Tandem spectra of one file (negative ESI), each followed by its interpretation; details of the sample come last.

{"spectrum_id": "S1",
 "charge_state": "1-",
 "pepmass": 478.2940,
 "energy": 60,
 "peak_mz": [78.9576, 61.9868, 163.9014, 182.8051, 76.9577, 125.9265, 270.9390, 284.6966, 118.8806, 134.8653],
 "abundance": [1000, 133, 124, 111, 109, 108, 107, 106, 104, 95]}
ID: Ion formula probably C23H45NO7P-. Some main peaks are unassigned, so the spectrum may be mixed. RT = 495 s

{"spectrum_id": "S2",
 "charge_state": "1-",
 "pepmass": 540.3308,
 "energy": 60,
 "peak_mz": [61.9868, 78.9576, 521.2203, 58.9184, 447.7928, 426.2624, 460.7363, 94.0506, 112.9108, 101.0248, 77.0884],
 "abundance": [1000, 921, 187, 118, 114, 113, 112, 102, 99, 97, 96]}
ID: Ion formula probably C25H51NO9P-. Some main peaks are unassigned, so the spectrum may be mixed. RT = 482 s

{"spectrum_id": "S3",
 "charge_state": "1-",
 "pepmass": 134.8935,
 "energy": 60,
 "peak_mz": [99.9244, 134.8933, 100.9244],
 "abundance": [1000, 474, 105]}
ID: Reads as inorganic or metal-containing ion. A better scan would help confirm this. RT = 485 s

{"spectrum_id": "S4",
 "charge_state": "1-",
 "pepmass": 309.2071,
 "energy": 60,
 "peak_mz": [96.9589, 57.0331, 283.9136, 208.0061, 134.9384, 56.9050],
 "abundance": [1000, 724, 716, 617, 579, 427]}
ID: Ion formula probably C18H29O4-. A better scan would help confirm this. Some main peaks are unassigned, so the spectrum may be mixed. RT = 486 s

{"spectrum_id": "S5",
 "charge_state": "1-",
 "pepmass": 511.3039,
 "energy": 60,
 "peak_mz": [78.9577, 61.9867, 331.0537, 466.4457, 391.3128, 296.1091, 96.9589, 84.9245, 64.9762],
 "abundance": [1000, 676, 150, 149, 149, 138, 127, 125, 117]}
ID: Ion formula probably C24H48O9P-. Some main peaks are unassigned, so the spectrum may be mixed. RT = 483 s

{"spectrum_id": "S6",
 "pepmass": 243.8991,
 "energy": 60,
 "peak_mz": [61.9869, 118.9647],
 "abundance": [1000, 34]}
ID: Reads as inorganic or metal-containing ion. RT = 491 s

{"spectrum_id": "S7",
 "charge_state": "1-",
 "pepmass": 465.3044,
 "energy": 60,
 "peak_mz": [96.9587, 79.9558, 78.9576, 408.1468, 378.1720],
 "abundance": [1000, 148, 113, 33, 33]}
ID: Composition C27H45O4S-; not identified further. RT = 504 s

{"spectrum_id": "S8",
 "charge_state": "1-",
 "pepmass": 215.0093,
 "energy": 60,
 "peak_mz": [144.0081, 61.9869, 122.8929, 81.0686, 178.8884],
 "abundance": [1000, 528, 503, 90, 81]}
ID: Reads as inorganic or metal-containing ion. RT = 502 s

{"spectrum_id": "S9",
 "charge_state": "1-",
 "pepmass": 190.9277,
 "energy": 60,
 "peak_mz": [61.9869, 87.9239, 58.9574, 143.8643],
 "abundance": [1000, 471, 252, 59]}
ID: Reads as inorganic or metal-containing ion. RT = 493 s

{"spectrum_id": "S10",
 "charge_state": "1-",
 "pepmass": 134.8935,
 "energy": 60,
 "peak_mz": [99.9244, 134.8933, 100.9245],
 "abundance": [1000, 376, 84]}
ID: Reads as inorganic or metal-containing ion. A better scan would help confirm this. RT = 513 s

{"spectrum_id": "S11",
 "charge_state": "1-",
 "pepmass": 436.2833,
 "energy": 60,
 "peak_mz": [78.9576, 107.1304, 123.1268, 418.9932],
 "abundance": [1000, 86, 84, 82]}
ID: C21H43NO6P-; most likely C21H44NO6P as [M-H]-. No structure assigned. RT = 499 s

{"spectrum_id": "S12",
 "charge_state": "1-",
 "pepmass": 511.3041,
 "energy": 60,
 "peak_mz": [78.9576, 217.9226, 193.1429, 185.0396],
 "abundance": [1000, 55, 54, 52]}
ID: Ion formula probably C24H48O9P-. RT = 508 s

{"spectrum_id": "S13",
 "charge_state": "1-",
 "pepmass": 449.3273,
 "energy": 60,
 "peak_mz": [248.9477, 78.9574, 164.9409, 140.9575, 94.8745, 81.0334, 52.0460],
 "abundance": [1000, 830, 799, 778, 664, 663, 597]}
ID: Ion formula probably C27H45O5-. A better scan would help confirm this. Some main peaks are unassigned, so the spectrum may be mixed. RT = 467 s

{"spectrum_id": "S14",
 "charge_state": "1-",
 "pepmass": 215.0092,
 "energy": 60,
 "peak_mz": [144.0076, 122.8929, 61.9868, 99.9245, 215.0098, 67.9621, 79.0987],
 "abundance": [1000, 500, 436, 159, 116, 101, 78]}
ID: Reads as inorganic or metal-containing ion. RT = 515 s

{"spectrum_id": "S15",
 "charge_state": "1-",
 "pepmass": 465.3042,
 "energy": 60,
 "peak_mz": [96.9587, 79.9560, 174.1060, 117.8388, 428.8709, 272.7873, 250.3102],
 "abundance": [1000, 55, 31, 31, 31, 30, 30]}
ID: Composition C27H45O4S-; not identified further. RT = 491 s

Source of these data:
Organism or sample type: Rattus norvegicus
Acquired on: Thermo Q Exactive Orbitrap
This injection: dose: 0.07875 g/kg body weight; treatment: Rhododendron molle extract; health: CCl4-induced liver fibrosis; time: 2 weeks; material: feces; concentration: 0.07875g/kg (body weight)
Project: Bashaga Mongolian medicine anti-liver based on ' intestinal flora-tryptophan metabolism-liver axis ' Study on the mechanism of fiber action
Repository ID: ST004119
